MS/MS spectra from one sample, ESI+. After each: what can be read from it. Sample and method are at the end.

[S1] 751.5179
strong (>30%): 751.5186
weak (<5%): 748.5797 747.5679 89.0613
Ion formula C37H76NaO13+; adduct and structure open. This ion alone may not settle the call. tR 393 s.

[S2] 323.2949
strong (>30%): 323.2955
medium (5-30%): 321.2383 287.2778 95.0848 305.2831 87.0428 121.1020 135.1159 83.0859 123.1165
Ion formula C21H39O2+; adduct and structure open. (p = 0.99). tR 394 s.

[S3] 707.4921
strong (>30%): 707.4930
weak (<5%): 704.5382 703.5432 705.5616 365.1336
Ion formula probably C35H72NaO12+. This ion alone may not settle the call. tR 395 s.

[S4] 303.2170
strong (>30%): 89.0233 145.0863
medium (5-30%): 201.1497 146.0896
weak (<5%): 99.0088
Likely dibutyl 2-butoxybutanedioate, CCCCOC(=O)CC(OCCCC)C(=O)OCCCC (C16H30O5, [M+H]+). (p = 0.72). tR 395 s.
Ranked candidates for C16H30O5 [M+H]+: 72% dibutyl 2-butoxybutanedioate, CCCCOC(=O)CC(OCCCC)C(=O)OCCCC; 3% bis(2-methylpropyl) 2-(2-methylpropoxy)butanedioate, CC(C)COC(=O)CC(OCC(C)C)C(=O)OCC(C)C; 25% none of these

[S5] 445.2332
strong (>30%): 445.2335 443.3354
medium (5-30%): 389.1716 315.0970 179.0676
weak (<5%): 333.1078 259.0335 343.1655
Ion formula probably C20H39NaO7P+. tR 397 s.

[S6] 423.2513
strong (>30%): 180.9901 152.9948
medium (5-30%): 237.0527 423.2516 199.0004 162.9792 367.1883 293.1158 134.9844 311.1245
Likely dibutyl 2-dibutoxyphosphorylbutanedioate, CCCCOC(=O)CC(C(=O)OCCCC)P(=O)(OCCCC)OCCCC (C20H39O7P, [M+H]+). (p = 0.76). tR 399 s.
Ranked candidates for C20H39O7P [M+H]+: 76% dibutyl 2-dibutoxyphosphorylbutanedioate, CCCCOC(=O)CC(C(=O)OCCCC)P(=O)(OCCCC)OCCCC; 24% none of these

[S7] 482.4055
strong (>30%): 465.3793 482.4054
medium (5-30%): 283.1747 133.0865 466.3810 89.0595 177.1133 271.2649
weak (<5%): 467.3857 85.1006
Likely formula C25H52O7 ([M+NH4]+, ion C25H56NO7+). Class: Organooxygen compounds. (p = 0.90). tR 399 s.
Ranked candidates for C25H52O7 [M+NH4]+: 33% CCCCCCCCCCCCCOCCOCCOCCOCCOCCOCCO; 15% CC(C)CCCCCCCCCCOCCOCCOCCOCCOCCOCCO; 52% none of these

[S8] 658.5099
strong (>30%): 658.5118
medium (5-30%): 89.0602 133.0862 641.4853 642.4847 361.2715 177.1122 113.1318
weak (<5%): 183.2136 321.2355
[M+NH4]+ of C33H68O11; a weak lead is C13-Alcohol-10-ethoxylate, CCCCCCCCCCCCCOCCOCCOCCOCCOCCOCCOCCOCCOCCOCCO or something close to it. Class: Organooxygen compounds. (p = 0.51). tR 403 s.
Ranked candidates for C33H68O11 [M+NH4]+: 40% C13-Alcohol-10-ethoxylate, CCCCCCCCCCCCCOCCOCCOCCOCCOCCOCCOCCOCCOCCOCCO; 7% CC(C)CCCCCCCCCCOCCOCCOCCOCCOCCOCCOCCOCCOCCOCCO; 53% none of these

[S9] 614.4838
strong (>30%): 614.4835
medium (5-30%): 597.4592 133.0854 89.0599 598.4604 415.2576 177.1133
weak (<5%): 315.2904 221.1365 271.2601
Ion formula probably C31H68NO10+. This ion alone may not settle the call. (p = 0.81). tR 403 s.

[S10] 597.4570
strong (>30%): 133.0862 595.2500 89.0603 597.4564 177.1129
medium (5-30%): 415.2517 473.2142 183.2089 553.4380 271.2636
Ion formula probably C31H65O10+. A better scan would help confirm this. (p = 0.88). tR 404 s.
Ranked candidates for C31H64O10 [M+H]+: 8% CCCCCCCCCCCCCOCCOCCOCCOCCOCCOCCOCCOCCOCCO; 3% CCCCCCCC(CCCCC)OCCOCCOCCOCCOCCOCCOCCOCCOCCO; 89% none of these

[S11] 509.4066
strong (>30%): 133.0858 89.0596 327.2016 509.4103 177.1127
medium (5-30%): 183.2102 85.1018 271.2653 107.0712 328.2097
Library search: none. Formula: undetermined. Fragments with one fitting formula: 89.0596 C4H9O2+, 85.1018 C6H13+. tR 406 s.

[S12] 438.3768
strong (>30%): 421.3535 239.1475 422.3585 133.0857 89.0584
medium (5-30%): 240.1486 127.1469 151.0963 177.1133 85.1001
Ion formula probably C23H52NO6+. A better scan would help confirm this. (p = 0.73). tR 408 s.
Ranked candidates for C23H48O6 [M+NH4]+: 27% 2-[2-[2-[2-(2-tridecoxyethoxy)ethoxy]ethoxy]ethoxy]ethanol, CCCCCCCCCCCCCOCCOCCOCCOCCOCCO; 73% none of these

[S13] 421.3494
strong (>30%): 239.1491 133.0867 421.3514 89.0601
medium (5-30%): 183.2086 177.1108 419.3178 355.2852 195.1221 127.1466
Ion formula probably C23H49O6+. May be an in-source fragment. (p = 0.89). tR 409 s.

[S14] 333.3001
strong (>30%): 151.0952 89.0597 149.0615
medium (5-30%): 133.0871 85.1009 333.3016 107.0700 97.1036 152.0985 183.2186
Ion formula C19H41O4+; adduct and structure open. A better scan would help confirm this. tR 409 s.

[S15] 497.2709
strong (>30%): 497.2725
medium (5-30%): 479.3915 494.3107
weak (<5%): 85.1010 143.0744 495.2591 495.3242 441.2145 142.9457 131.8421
Ion formula probably C28H42NaO4S+. A better scan would help confirm this. tR 409 s.

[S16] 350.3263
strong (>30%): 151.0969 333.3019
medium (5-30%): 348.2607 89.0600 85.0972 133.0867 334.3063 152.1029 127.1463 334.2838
Likely formula C19H40O4 ([M+NH4]+, ion C19H44NO4+). Class: Organooxygen compounds. A better scan would help confirm this. (p = 0.92). tR 409 s.
Ranked candidates for C19H40O4 [M+NH4]+: 45% 2-[2-(2-tridecoxyethoxy)ethoxy]ethanol, CCCCCCCCCCCCCOCCOCCOCCO; 7% 2-[2-[2-(11-methyldodecoxy)ethoxy]ethoxy]ethanol, CC(C)CCCCCCCCCCOCCOCCOCCO; 48% none of these

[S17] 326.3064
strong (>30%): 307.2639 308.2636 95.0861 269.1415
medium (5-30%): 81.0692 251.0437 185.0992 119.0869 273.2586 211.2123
Ion formula probably C20H40NO2+. tR 410 s.

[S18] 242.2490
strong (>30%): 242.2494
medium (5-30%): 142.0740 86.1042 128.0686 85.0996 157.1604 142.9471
Ion formula probably C15H32NO+. A better scan would help confirm this. tR 411 s.

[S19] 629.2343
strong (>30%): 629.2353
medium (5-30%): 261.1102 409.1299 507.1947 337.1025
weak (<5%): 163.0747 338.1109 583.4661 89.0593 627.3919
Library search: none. Formula: undetermined. Fragments with one fitting formula: 89.0593 C4H9O2+. tR 412 s.

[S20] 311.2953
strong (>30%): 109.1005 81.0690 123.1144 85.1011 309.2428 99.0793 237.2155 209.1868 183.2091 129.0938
Ion formula probably C20H39O2+. tR 412 s.

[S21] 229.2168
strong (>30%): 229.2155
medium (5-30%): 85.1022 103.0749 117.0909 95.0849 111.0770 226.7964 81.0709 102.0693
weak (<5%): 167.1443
Ion formula C14H29O2+; adduct and structure open. tR 413 s.

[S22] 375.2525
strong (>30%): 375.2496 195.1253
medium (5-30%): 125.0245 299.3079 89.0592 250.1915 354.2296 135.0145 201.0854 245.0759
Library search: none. Formula: undetermined. Fragments with one fitting formula: 89.0592 C4H9O2+. tR 413 s.

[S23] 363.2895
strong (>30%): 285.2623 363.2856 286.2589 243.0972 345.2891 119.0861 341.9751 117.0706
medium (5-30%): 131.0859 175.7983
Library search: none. Formula: undetermined. Fragments with one fitting formula: 131.0859 C10H11+, 119.0861 C9H11+, 117.0706 C9H9+. tR 414 s.

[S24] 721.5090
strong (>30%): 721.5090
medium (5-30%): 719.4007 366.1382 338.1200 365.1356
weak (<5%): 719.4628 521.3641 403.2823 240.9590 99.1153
Ion formula probably C36H74NaO12+. This ion alone may not settle the call. tR 415 s.

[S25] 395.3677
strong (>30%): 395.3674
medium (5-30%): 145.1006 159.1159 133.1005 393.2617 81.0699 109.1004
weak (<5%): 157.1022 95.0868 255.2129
Ion formula probably C29H47+. A better scan would help confirm this. (p = 0.81). tR 416 s.
Ranked candidates: 11% Ikshusterol, CCC(CCC(C)C1CCC2C3C(O)C=C4CC(O)CCC4(C)C3CCC12C)C(C)C as [M+H-2H2O]+; 8% CCC(CCC(C)C1CCC2C3C=CC4=CC=CCC4(C)C3CCC12C)C(C)C as [M+H]+; 5% CC=C(CCC(C)C1CCC2C3CC=C4C=CCCC4(C)C3CCC12C)C(C)C as [M+H]+; 76% none of these

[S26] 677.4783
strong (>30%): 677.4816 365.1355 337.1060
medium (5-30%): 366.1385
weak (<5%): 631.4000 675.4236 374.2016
Ion formula probably C34H70NaO11+. This ion alone may not settle the call. tR 417 s.

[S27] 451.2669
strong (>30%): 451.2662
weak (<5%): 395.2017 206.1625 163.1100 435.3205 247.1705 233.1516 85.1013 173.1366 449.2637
Ion formula C23H40NaO7+; adduct and structure open. This ion alone may not settle the call. tR 417 s.

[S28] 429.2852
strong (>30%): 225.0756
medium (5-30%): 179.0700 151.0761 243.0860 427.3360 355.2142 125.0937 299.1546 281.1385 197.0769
Likely formula C23H40O7 ([M+H]+, ion C23H41O7+). A better scan would help confirm this. (p = 0.88). tR 419 s.

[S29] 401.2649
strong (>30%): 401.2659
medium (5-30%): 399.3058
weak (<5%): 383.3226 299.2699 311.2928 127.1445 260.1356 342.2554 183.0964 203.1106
Ion formula probably C23H38NaO4+. This ion alone may not settle the call. tR 420 s.

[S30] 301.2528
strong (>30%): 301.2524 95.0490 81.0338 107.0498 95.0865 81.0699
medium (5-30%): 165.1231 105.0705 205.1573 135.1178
Ion formula probably C21H33O+. A better scan would help confirm this. (p = 0.88). tR 421 s.

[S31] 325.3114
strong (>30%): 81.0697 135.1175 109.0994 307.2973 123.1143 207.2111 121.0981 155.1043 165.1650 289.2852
Ion formula probably C21H41O2+. A better scan would help confirm this. tR 421 s.

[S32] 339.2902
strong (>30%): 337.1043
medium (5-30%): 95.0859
Ion formula probably C21H39O3+. A better scan would help confirm this. Much of the strong signal is not assigned to this ion. tR 423 s.

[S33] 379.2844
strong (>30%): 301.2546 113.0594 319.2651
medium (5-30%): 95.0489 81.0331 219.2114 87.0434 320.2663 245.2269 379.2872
Ion formula C23H39O4+; adduct and structure open. A better scan would help confirm this. tR 425 s.

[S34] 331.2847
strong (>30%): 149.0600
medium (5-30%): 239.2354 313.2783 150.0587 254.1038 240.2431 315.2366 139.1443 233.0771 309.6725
Ion formula probably C19H39O4+. tR 426 s.

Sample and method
Species: Homo sapiens
MS platform: maXis
Material: feces
Title: Danone fermentation study
Keywords: fecal, fermentation, fermented foods
